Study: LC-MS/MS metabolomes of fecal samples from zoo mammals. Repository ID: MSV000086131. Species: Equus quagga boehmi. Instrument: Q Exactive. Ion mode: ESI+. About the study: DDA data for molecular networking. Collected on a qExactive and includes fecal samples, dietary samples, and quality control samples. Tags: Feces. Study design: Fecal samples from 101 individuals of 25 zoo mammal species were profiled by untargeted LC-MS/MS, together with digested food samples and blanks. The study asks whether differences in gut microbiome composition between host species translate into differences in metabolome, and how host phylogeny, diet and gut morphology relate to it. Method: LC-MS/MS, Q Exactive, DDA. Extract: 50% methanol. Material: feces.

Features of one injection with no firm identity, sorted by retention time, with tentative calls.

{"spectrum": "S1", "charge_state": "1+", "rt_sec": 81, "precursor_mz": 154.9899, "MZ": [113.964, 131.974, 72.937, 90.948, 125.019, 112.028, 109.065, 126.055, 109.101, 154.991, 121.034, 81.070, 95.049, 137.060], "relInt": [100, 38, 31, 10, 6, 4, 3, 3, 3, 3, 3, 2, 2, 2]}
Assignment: Likely inorganic or metal-containing ion. Confidence 0.80.

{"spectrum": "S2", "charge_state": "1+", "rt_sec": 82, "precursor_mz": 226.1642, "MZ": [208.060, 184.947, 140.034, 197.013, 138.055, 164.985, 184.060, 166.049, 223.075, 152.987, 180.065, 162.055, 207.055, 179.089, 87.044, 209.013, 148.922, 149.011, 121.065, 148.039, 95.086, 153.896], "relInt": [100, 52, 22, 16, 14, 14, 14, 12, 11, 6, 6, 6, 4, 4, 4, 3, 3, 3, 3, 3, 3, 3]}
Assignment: No annotation.

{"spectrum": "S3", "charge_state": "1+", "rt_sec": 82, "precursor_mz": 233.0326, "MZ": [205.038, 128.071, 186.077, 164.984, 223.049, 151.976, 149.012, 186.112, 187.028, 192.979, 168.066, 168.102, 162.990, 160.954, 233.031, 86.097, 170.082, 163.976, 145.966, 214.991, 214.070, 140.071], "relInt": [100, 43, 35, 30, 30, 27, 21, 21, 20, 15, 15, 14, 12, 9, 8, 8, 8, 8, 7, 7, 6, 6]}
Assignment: Reads as iron adduct ion (FeC5H13N4O3+). Confidence 0.80.
